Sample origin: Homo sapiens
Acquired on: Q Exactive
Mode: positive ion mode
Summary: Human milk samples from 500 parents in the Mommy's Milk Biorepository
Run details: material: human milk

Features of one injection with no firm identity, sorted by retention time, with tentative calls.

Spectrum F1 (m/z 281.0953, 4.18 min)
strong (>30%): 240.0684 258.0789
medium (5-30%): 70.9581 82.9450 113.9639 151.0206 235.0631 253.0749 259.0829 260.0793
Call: Reads as iron adduct ion (FeC12H21N2O2+). (p = 0.65)

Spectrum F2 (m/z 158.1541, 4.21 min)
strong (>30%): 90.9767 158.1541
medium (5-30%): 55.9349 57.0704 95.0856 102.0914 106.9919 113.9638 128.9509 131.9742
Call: Ion C9H20NO+, likely [M+H]+ of C9H19NO; structure open.

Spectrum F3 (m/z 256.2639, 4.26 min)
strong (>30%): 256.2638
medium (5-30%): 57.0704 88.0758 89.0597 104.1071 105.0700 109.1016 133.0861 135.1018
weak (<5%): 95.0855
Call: Ion C16H34NO+, likely [M+H]+ of C16H33NO; structure open.

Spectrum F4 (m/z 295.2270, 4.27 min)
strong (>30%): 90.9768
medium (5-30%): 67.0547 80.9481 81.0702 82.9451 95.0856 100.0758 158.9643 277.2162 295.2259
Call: Best ion formula, uncertain: C18H31O3+. Much of the strong signal is not assigned to this ion.

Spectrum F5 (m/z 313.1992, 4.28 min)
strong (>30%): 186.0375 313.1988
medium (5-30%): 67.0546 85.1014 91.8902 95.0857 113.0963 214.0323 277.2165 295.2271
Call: By mass alone: 113.0963 C7H13O+, 95.0857 C7H11+, 85.1014 C6H13+, 67.0546 C5H7+. No formula scored well. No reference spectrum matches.

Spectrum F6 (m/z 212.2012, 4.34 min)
strong (>30%): 212.2010 [precursor]
medium (5-30%): 83.0857 [C6H11+] 88.0759 [C4H10NO+] 170.1541 [C10H20NO+]
weak (<5%): 55.0548 [C4H7+] 73.0399 95.0856 [C7H11+] 97.1012 [C7H13+] 125.0961 [C8H13O+] 195.1378
Call: Ion C13H26NO+, likely [M+H]+ of C13H25NO; structure open. (p = 0.74).
Chance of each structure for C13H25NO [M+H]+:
N-Ethyl-4-menthane-3-carboxamide, CCNC(=O)C1CC(C)CCC1C(C)C, p=26%
not listed, p=74%

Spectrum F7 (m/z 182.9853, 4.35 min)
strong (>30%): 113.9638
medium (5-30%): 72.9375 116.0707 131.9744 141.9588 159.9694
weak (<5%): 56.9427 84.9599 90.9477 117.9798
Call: Reads as inorganic or metal-containing ion. (p = 0.80)

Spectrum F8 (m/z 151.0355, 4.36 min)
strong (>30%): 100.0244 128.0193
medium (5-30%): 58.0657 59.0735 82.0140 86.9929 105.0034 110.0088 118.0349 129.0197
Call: Reads as magnesium adduct ion (MgC5H7N2O2+). (p = 0.79)

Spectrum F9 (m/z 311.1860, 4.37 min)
strong (>30%): 209.1175 [C12H17O3+] 237.1124 [C13H17O4+]
medium (5-30%): 57.0704 [C4H9+] 111.0442 [C6H7O2+] 186.0374 210.1207 238.1161 255.1230 [C13H19O5+] 311.1849 [precursor]
weak (<5%): 95.0855 [C7H11+]
Call: Ion C17H27O5+, likely [M+H]+ of C17H26O5; structure open. (p = 0.80)

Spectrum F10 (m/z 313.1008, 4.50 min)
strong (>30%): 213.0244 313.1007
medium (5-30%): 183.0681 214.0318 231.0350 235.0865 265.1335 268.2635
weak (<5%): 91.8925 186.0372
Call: Ranked ion formulas (unconfirmed): C17H17N2O2S+ (score 0.78, explains 57%). If right, neutral C17H16N2O2S, [M+H]+. Under C17H17N2O2S+: fragments: 265.1335 C17H17N2O+, 235.0865 C15H11N2O+, 214.0318 C12H8NOS+, 186.0372 C11H8NS+. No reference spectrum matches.

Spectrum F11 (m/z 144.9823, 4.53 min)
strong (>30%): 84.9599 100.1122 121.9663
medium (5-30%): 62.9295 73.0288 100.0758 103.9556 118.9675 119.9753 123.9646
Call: Reads as inorganic or metal-containing ion. (p = 0.80)

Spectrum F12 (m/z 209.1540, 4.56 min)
strong (>30%): 209.1538 [precursor]
medium (5-30%): 57.0704 [C4H9+] 80.9481 82.9452 91.8918 153.0911 [C9H13O2+]
weak (<5%): 59.0497 [C3H7O+] 84.9598 123.0805 [C8H11O+] 192.1020
Call: Best ion formula, uncertain: C13H21O2+. (p = 0.68)

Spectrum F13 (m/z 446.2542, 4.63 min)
strong (>30%): 119.0857 [C9H11+] 135.0806 [C9H11O+]
medium (5-30%): 69.0339 [C4H5O+] 107.0857 [C8H11+] 120.0890
weak (<5%): 129.0547 136.0838 147.0652 281.1391
Call: Ion C25H36NO6+, likely [M+NH4]+ of C25H32O6; structure open. (p = 0.89).
Chance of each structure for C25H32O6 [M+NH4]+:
Cc1ccc(C2OC(C(O)CO)C3OC(c4ccc(C)c(C)c4)OC(C)C3O2)cc1C, p=13%
Cc1ccc(C2OC3COC(c4ccc(C(C)C)cc4)OC3C(C(O)CO)O2)cc1C, p=9%
Cc1ccc(C2OCC3OC(c4ccc(C(C)C)cc4)OC(C(O)CO)C3O2)cc1C, p=5%
not listed, p=73%

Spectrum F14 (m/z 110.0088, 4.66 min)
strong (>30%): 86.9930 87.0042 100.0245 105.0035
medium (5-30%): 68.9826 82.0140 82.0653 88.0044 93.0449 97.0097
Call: Reads as magnesium adduct ion (MgC3H4NO2+). (p = 0.96)

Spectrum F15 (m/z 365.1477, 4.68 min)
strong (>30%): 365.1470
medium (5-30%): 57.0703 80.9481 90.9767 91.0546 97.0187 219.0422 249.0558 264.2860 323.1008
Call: Ion formula C19H22N2NaO4+; adduct and structure open. This ion alone may not settle the call.
